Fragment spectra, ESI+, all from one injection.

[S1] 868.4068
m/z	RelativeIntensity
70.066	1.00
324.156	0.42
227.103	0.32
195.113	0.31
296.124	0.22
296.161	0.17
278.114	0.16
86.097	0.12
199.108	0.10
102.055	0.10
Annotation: C37H58N9O15+; most likely C37H57N9O15 as [M+H]+. No structure assigned. Class: Polypeptides. Confidence 0.87. RT 5.3 min.
Peak assignments: 70.066 C4H8N+; 86.097 C5H12N+; 102.055 C4H8NO2+; 195.113 C10H15N2O2+; 199.108 C9H15N2O3+; 227.103 C10H15N2O4+; 278.114 C13H16N3O4+; 296.124 C13H18N3O5+; 296.161 C14H22N3O4+; 324.156 C15H22N3O5+

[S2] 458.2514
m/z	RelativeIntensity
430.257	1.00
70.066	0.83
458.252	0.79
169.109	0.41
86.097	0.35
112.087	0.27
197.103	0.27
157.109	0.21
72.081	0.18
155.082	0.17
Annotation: Tentative composition C22H32N7O4+. Class: Carboxylic acids and derivatives. Confidence 0.80. RT 5.3 min.
Peak assignments: 70.066 C4H8N+; 72.081 C4H10N+; 86.097 C5H12N+; 112.087 C5H10N3+; 155.082 C7H11N2O2+; 157.109 C6H13N4O+; 169.109 C7H13N4O+; 197.103 C8H13N4O2+; 430.257 C21H32N7O3+; 458.252 C22H32N7O4+ (precursor)
Chance of each structure for C22H31N7O4 [M+H]+: N=C(N)NCCCC1NC(=O)CNC(=O)C2CCCN2C(=O)C(Cc2ccccc2)NC1=O (in silico): 8%; N=C(N)NCCCC1NC(=O)C(Cc2ccccc2)NC(=O)C2CCCN2C(=O)CNC1=O (in silico): 4%; not listed: 88%

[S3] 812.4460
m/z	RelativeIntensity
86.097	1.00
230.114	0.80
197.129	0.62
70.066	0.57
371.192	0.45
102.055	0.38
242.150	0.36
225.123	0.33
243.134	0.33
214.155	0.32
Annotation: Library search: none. No confident formula. Low-mass fragments fit 102.055 C4H8NO2+, 86.097 C5H12N+, 70.066 C4H8N+. Commonly read as 86.097 (leucine or isoleucine immonium), 70.066 (proline immonium), though other structures fit. RT 5.3 min.

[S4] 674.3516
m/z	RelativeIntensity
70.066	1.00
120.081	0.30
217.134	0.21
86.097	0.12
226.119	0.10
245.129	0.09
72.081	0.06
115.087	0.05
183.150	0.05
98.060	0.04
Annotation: [M+H]+ of C32H47N7O9; a weak lead is CC(C)C(NC(=O)C(CO)NC(=O)C(CCC(N)=O)NC(=O)C1CCCN1C(=O)C1CCCN1C(=O)C(N)Cc1ccccc1)C(=O)O or something close to it. Class: Polypeptides. Confidence 0.69. RT 5.3 min.
Peak assignments: 70.066 C4H8N+; 72.081 C4H10N+; 86.097 C5H12N+; 98.060 C5H8NO+; 115.087 C5H11N2O+; 120.081 C8H10N+; 183.150 C10H19N2O+; 217.134 C13H17N2O+; 226.119 C10H16N3O3+; 245.129 C14H17N2O2+
Chance of each structure for C32H47N7O9 [M+H]+: CC(C)C(NC(=O)C(CO)NC(=O)C(CCC(N)=O)NC(=O)C1CCCN1C(=O)C1CCCN1C(=O)C(N)Cc1ccccc1)C(=O)O: 69%; not listed: 31%

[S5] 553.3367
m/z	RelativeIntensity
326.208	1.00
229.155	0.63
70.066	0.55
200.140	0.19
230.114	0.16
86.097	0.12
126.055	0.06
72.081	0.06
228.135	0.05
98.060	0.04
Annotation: [M+H]+ of C26H44N6O7; a weak lead is CCC(C)C(NC(=O)C(N)CC(N)=O)C(=O)N1CCCC1C(=O)N1CCCC1C(=O)NC(CC(C)C)C(=O)O or something close to it. Class: Polypeptides. This scan alone may not settle the call. Confidence 0.52. RT 5.3 min.
Peak assignments: 70.066 C4H8N+; 72.081 C4H10N+; 86.097 C5H12N+; 98.060 C5H8NO+; 126.055 C6H8NO2+; 200.140 C9H18N3O2+; 228.135 C10H18N3O3+; 229.155 C11H21N2O3+; 230.114 C9H16N3O4+; 326.208 C16H28N3O4+
Chance of each structure for C26H44N6O7 [M+H]+: CCC(C)C(NC(=O)C(N)CC(N)=O)C(=O)N1CCCC1C(=O)N1CCCC1C(=O)NC(CC(C)C)C(=O)O: 28%; CCC(C)C(NC(=O)C1CCCN1C(=O)C1CCCN1C(=O)C(NC(=O)C(N)CC(N)=O)C(C)CC)C(=O)O (in silico): 8%; not listed: 64%

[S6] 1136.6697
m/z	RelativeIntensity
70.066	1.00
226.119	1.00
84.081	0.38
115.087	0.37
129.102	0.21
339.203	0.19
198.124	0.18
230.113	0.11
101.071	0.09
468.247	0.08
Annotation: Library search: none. No confident formula. Low-mass fragments fit 129.102 C6H13N2O+, 115.087 C5H11N2O+, 101.071 C4H9N2O+, 84.081 C5H10N+, 70.066 C4H8N+. Commonly read as 84.081 (lysine or pipecolate immonium), 70.066 (proline immonium), though other structures fit. RT 5.4 min.

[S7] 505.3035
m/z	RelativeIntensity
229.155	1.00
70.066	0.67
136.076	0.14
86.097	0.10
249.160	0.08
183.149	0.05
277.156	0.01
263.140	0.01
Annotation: [M+H]+ of C26H40N4O6; a weak lead is CCC(C)C(NC(=O)C1CCCN1C(=O)C(NC(=O)C(N)Cc1ccc(O)cc1)C(C)CC)C(=O)O or something close to it. Confidence 0.53. RT 5.4 min.
Peak assignments: 70.066 C4H8N+; 86.097 C5H12N+; 136.076 C8H10NO+; 183.149 C10H19N2O+; 229.155 C11H21N2O3+; 249.160 C14H21N2O2+

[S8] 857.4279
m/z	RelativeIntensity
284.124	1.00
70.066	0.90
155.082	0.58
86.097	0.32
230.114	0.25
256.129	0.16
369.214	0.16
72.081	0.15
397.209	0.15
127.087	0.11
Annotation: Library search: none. No confident formula. Low-mass fragments fit 155.082 C7H11N2O2+, 127.087 C6H11N2O+, 86.097 C5H12N+, 72.081 C4H10N+, 70.066 C4H8N+. Commonly read as 86.097 (leucine or isoleucine immonium), 70.066 (proline immonium), though other structures fit. RT 5.4 min.

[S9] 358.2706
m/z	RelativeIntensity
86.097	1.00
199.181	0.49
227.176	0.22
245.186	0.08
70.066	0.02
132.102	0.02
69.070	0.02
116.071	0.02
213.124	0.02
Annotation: C18H36N3O4+; most likely C18H35N3O4 as [M+H]+. No structure assigned. Confidence 0.99. RT 5.4 min.
Peak assignments: 86.097 C5H12N+; 199.181 C11H23N2O+; 227.176 C12H23N2O2+; 245.186 C12H25N2O3+
Chance of each structure for C18H35N3O4 [M+H]+: Leu-leu-leu, CC(C)CC(N)C(=O)NC(CC(C)C)C(=O)NC(CC(C)C)C(=O)O: 15%; Ile-Ile-Ile, CCC(C)C(N)C(=O)NC(C(=O)NC(C(=O)O)C(C)CC)C(C)CC: 4%; not listed: 81%

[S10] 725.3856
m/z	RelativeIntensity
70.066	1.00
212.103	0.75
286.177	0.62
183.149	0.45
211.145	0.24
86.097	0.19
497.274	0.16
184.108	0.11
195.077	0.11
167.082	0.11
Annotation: Tentative composition C32H53N8O11+. Confidence 0.79. RT 5.4 min.
Peak assignments: 70.066 C4H8N+; 86.097 C5H12N+; 167.082 C8H11N2O2+; 183.149 C10H19N2O+; 184.108 C8H14N3O2+; 195.077 C9H11N2O3+; 211.145 C11H19N2O2+; 212.103 C9H14N3O3+; 286.177 C13H24N3O4+

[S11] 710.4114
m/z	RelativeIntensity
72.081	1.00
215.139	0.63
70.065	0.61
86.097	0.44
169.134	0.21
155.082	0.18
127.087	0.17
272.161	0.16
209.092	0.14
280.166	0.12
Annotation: [M+H]+ of C33H55N7O10; probably CC(C)CC(NC(=O)C(NC(=O)C1CCCN1C(=O)C(N)CCC(=O)O)C(C)C)C(=O)NCC(=O)N1CCCC1C(=O)NC(C(=O)O)C(C)C or a near isomer. Confidence 0.74. RT 5.5 min.
Peak assignments: 70.065 C4H8N+; 72.081 C4H10N+; 86.097 C5H12N+; 127.087 C6H11N2O+; 155.082 C7H11N2O2+; 169.134 C9H17N2O+; 209.092 C10H13N2O3+; 215.139 C10H19N2O3+; 272.161 C12H22N3O4+; 280.166 C14H22N3O3+
Chance of each structure for C33H55N7O10 [M+H]+: CC(C)CC(NC(=O)C(NC(=O)C1CCCN1C(=O)C(N)CCC(=O)O)C(C)C)C(=O)NCC(=O)N1CCCC1C(=O)NC(C(=O)O)C(C)C: 74%; not listed: 26%

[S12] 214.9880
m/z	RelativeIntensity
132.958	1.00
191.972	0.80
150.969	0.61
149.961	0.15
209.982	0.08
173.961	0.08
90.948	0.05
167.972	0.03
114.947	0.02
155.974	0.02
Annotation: Likely inorganic or metal-containing ion. Confidence 0.80. RT 5.5 min.

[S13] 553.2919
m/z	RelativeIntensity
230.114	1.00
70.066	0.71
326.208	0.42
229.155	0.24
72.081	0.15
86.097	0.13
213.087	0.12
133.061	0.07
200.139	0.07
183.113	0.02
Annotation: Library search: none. No confident formula. Low-mass fragments fit 86.097 C5H12N+, 72.081 C4H10N+, 70.066 C4H8N+. Commonly read as 70.066 (proline immonium), though other structures fit. RT 5.5 min.

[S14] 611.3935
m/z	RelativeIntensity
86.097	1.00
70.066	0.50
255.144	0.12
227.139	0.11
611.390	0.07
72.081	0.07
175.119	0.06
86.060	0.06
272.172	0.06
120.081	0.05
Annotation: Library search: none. No confident formula. Low-mass fragments fit 120.081 C8H10N+, 86.097 C5H12N+, 86.060 C4H8NO+, 72.081 C4H10N+, 70.066 C4H8N+. Commonly read as 86.097 (leucine or isoleucine immonium), 70.066 (proline immonium), though other structures fit. RT 5.5 min.

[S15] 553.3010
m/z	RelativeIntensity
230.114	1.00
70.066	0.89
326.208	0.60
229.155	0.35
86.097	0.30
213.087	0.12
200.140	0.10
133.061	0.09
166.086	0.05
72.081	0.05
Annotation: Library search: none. No confident formula. Low-mass fragments fit 86.097 C5H12N+, 70.066 C4H8N+. Commonly read as 86.097 (leucine or isoleucine immonium), 70.066 (proline immonium), though other structures fit. RT 5.5 min.

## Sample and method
Species: Bacteroides thetaiotaomicron
Mass spectrometer: Q Exactive
Method: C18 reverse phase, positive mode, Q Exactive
Treatment: Onions extract
Time: 0 h
Strain: VPI-5482
Extract: C18 SPE, methanol-water (1:1)
Medium: PSB
Dataset: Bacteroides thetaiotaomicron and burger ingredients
